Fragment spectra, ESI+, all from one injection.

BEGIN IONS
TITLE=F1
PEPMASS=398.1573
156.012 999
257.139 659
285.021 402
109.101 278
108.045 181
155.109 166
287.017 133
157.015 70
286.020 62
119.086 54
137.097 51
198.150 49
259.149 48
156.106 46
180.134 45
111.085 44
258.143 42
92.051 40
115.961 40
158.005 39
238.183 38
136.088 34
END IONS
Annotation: Losses from the precursor: C2H8NO4P to 257.139. Fragments with one fitting formula: 119.086 C9H11+, 109.101 C8H13+. Retention 2.7 min.

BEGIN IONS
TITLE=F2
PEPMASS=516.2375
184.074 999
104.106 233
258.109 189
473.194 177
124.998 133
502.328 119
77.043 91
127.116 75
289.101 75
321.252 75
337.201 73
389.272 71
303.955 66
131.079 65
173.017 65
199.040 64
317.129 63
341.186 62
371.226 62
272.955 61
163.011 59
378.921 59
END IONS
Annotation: Fragments with one fitting formula: 104.106 C5H14NO+. Often a marker: 104.106 (choline); isomers are possible. Retention 5.6 min.

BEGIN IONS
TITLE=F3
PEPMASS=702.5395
339.289 999 C21H39O3+
340.295 327
184.071 209
279.265 181
561.531 152 C34H74O3P+
121.099 125
644.009 110
364.273 107
313.274 100 C19H37O3+
337.274 100 C21H37O3+
265.252 96 C18H33O+
280.270 92
309.291 82
341.302 79 C21H41O3+
407.180 71
293.201 70
311.255 66 C19H35O3+
246.281 65
167.143 65 C11H19O+
252.120 64
339.338 63
285.294 61
END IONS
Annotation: Tentative composition C39H77NO7P+. Likely class: Glycerophospholipids. Retention 6.3 min.

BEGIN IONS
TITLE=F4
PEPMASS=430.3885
311.293 999 C20H39O2+
312.298 121
163.012 107
184.073 84
430.385 66 C25H52NO4+ precursor
313.308 63 C20H41O2+
196.933 58
295.197 56
258.005 53
347.253 52
97.969 50
126.969 50
272.092 48
156.985 47
124.998 47
167.004 47
322.211 47
181.025 45
319.196 45
428.259 45
229.074 44
428.369 44
END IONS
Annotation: Tentative composition C25H52NO4+. Retention 7.5 min.

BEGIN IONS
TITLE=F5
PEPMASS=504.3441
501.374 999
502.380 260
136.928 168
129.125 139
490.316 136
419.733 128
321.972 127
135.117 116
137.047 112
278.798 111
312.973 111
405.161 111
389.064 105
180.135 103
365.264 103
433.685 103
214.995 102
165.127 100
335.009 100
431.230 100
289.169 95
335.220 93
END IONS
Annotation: Fragments with one fitting formula: 135.117 C10H15+. Retention 8.2 min.

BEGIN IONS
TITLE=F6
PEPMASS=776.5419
591.533 999 C38H71O4+
184.073 986
592.538 630 C34H75NO4P+
593.530 212
185.078 204
107.086 199 C8H11+
723.504 194
387.288 163 C25H39O3+
339.293 150
637.568 144
153.170 140
282.280 137 C18H36NO+
632.631 137
773.508 132
264.305 131
587.210 124
479.396 121
386.281 119
131.086 118 C10H11+
338.167 116
526.215 114
495.360 113 C29H52O4P+
END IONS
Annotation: Probably PS 35:1, C41H78NO10P, as [M+H]+. Retention 9.0 min.

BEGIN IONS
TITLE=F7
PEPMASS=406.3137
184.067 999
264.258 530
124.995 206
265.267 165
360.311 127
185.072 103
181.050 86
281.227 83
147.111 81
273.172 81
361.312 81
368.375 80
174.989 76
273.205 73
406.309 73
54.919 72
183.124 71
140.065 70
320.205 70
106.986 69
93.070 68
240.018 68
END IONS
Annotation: Fragments with one fitting formula: 147.111 C6H15N2O2+, 93.070 C7H9+. Retention 9.5 min.

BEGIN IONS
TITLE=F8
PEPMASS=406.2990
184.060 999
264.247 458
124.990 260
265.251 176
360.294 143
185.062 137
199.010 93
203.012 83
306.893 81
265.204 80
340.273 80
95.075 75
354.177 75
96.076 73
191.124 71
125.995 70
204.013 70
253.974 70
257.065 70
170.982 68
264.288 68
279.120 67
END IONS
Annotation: Losses from the precursor: CH2O2 to 360.294. Retention 9.5 min.

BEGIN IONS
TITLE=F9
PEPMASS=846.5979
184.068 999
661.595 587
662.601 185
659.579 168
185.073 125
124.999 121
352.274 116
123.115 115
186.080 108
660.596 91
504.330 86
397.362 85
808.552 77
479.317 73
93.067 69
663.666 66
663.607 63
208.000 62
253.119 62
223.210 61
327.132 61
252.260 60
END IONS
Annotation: Tentative composition C49H85NO8P+. Retention 9.6 min.

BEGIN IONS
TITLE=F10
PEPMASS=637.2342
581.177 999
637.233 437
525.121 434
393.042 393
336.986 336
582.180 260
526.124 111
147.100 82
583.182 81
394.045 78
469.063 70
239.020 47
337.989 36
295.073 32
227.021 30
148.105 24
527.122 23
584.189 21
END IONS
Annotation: Candidate ion formulas, none certain: C31H38N2NaO11+ (score 0.12, explains 93%). Retention 9.6 min.

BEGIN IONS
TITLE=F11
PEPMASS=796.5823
184.074 999
796.581 190 C45H83NO8P+ precursor
613.512 178
146.982 158
737.508 125 C42H74O8P+ loss of C3H9N
591.532 123 C38H71O4+
185.074 90
614.512 82 C39H68NO4+
738.519 80
655.562 72 C43H75O4+
666.488 68
455.253 62 C24H40O6P+
124.999 54 C2H6O4P+
361.270 54 C23H37O3+
265.251 51 C18H33O+
433.277 51
385.275 49
171.119 45
739.506 45
613.627 44 C43H81O+
748.517 41
124.026 41
END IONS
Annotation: Tentative composition C45H83NO8P+. Retention 10.8 min.

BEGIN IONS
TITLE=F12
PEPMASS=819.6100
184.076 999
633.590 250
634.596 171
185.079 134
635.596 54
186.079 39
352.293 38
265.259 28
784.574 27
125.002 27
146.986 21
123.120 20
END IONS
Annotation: Tentatively the lipid PC O-40:7 (C48H84NO7P, [M+H]+). The selected precursor is its M+1 isotope peak. Retention 11.0 min.

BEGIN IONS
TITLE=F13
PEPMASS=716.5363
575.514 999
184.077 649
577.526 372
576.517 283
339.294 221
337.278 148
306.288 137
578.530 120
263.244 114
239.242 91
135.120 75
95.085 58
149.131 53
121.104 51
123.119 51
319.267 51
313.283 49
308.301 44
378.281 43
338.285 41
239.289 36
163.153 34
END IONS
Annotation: Losses from the precursor: C2H8NO4P to 575.514. Fragments with one fitting formula: 95.085 C7H11+. Retention 12.1 min.

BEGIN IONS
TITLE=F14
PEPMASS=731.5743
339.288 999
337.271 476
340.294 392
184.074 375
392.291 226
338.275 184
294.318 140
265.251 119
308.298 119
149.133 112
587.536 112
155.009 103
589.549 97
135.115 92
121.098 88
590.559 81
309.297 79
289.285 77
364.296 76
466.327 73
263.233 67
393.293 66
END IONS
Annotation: Tentative composition C41H81NO7P+. The selected precursor is its M+1 isotope peak. Retention 12.7 min.

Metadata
Species: Homo sapiens
Instrument: maXis
Method: organic extract, maXis
Material: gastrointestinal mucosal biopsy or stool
Study: Human dataset
Accession: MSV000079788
